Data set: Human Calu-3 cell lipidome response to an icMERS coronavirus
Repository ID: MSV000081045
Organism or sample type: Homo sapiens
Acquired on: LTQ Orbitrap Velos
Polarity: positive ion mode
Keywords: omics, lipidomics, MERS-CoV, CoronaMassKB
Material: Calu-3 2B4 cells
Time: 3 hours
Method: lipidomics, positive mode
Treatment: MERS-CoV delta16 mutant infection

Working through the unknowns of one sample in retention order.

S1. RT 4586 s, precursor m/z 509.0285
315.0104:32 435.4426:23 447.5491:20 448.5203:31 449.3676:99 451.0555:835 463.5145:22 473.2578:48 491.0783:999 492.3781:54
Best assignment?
Likely inorganic or metal-containing ion. A better scan would help confirm this. Estimated probability 0.78.

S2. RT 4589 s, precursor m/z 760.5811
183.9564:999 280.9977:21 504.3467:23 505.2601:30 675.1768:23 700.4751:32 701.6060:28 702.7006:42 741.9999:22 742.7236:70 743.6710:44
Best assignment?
Ion formula C42H83NO8P+; adduct and structure open. A better scan would help confirm this.

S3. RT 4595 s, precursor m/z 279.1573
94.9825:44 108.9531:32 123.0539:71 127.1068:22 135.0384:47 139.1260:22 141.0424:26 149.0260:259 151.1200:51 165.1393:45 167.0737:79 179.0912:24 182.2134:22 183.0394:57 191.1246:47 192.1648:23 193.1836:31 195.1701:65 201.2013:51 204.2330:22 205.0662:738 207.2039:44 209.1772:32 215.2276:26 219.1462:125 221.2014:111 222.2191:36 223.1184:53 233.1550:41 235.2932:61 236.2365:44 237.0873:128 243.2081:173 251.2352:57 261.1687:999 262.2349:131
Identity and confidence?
Ion formula C16H23O4+; adduct and structure open. A better scan would help confirm this. Much of the strong signal is not assigned to this ion.

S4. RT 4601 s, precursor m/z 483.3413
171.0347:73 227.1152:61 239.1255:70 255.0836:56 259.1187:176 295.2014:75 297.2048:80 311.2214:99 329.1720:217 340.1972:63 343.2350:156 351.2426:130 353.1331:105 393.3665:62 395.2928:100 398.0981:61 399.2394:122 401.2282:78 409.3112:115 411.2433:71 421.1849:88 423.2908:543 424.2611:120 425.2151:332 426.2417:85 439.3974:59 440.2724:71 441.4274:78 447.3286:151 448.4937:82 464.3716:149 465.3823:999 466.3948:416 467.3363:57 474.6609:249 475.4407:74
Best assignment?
Best ion formula, uncertain: C29H48NaO4+. This ion alone may not settle the call.

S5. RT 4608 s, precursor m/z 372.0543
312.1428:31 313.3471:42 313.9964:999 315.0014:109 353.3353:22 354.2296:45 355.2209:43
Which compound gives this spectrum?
Likely inorganic or metal-containing ion. A better scan would help confirm this. Estimated probability 0.78.

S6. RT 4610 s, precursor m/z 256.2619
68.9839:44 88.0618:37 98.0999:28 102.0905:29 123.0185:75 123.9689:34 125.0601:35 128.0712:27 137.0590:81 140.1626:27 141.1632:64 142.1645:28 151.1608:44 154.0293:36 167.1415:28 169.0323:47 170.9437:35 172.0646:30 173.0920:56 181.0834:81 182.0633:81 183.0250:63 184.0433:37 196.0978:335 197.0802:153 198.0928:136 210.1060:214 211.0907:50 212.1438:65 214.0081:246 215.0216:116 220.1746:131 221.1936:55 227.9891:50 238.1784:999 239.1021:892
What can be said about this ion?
Best ion formula, uncertain: C16H34NO+. Much of the strong signal is not assigned to this ion.

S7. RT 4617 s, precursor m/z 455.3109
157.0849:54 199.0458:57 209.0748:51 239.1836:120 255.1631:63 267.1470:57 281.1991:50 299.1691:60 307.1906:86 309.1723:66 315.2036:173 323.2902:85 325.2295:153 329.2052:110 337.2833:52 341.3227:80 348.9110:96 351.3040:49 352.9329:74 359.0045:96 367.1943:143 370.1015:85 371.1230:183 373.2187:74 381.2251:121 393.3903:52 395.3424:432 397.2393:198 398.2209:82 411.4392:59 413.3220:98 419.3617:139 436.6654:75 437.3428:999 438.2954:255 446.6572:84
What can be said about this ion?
Best ion formula, uncertain: C27H44NaO4+. This ion alone may not settle the call.

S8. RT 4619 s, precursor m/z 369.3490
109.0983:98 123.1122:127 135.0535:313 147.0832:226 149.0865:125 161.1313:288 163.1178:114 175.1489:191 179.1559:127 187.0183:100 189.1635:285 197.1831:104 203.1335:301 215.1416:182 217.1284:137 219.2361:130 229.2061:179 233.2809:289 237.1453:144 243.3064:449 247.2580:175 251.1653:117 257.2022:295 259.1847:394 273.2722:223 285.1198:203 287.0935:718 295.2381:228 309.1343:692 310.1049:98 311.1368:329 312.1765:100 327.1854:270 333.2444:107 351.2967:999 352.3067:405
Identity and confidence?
Ion formula C27H45+; adduct and structure open. A better scan would help confirm this. Much of the strong signal is not assigned to this ion.

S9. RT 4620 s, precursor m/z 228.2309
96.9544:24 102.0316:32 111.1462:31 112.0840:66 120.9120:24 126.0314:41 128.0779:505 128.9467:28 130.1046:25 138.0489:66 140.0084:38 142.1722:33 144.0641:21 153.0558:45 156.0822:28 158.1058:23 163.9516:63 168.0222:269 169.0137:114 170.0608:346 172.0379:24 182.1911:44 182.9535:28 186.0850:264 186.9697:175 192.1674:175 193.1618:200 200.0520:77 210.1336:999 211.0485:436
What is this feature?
Best ion formula, uncertain: C14H30NO+. A better scan would help confirm this. Much of the strong signal is not assigned to this ion.

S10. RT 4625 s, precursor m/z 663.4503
439.2025:132[C26H32O4P+] 495.2646:999[C30H40O4P+] 551.3268:736[C34H48O4P+] 607.3893:201[C38H56O4P+] 663.4524:21[C42H64O4P+ (precursor)]
Best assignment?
Tentatively Tris(2,4-di-tert-butylphenyl)phosphate, CC(C)(C)c1ccc(OP(=O)(Oc2ccc(C(C)(C)C)cc2C(C)(C)C)Oc2ccc(C(C)(C)C)cc2C(C)(C)C)c(C(C)(C)C)c1 (C42H63O4P, [M+H]+). Class: Organic phosphoric acids and derivatives. Estimated probability 0.54.
Candidates for C42H63O4P [M+H]+, with the chance of each: 0.54 Tris(2,4-di-tert-butylphenyl)phosphate, CC(C)(C)c1ccc(OP(=O)(Oc2ccc(C(C)(C)C)cc2C(C)(C)C)Oc2ccc(C(C)(C)C)cc2C(C)(C)C)c(C(C)(C)C)c1 | 0.04 tris(3,5-ditert-butylphenyl) phosphate, CC(C)(C)c1cc(OP(=O)(Oc2cc(C(C)(C)C)cc(C(C)(C)C)c2)Oc2cc(C(C)(C)C)cc(C(C)(C)C)c2)cc(C(C)(C)C)c1 | 0.42 other

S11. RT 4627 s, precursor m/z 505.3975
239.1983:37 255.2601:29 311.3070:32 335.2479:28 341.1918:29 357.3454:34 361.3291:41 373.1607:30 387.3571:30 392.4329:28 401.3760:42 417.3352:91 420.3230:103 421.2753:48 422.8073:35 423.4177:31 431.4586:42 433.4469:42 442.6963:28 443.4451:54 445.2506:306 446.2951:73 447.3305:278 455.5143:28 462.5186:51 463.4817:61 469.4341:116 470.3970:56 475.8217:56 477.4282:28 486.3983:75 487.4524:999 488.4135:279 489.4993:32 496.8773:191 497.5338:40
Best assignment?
Best ion formula, uncertain: C30H53N2O4+. A better scan would help confirm this.

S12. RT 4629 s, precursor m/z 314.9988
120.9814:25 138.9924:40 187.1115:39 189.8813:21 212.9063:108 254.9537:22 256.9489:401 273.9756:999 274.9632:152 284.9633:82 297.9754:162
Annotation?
Likely inorganic or metal-containing ion. Estimated probability 0.80.

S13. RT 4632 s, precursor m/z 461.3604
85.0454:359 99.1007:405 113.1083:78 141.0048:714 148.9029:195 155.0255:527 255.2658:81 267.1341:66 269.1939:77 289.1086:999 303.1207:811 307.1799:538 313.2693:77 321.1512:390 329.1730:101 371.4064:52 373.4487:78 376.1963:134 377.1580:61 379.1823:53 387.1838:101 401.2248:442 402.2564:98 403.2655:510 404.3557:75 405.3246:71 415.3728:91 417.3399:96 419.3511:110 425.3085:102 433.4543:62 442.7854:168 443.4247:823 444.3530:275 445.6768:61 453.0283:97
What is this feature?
Best ion formula, uncertain: C29H49O4+. A better scan would help confirm this. Much of the strong signal is not assigned to this ion.

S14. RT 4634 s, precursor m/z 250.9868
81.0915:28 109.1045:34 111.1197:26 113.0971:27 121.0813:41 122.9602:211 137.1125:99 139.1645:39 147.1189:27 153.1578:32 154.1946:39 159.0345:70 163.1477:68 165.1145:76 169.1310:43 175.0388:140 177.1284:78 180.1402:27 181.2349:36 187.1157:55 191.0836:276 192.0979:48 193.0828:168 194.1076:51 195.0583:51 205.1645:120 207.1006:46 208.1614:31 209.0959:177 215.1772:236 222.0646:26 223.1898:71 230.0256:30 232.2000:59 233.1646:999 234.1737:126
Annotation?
Likely inorganic or metal-containing ion. A better scan would help confirm this. Estimated probability 0.78.

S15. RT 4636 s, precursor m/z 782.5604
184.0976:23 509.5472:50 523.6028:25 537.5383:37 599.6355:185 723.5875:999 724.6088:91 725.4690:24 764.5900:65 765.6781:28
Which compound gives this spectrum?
Ion formula C42H82NNaO8P+; adduct and structure open. A better scan would help confirm this. Much of the strong signal is not assigned to this ion.

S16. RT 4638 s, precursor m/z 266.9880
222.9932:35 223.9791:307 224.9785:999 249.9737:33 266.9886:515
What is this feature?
Likely inorganic or metal-containing ion. Estimated probability 0.80.
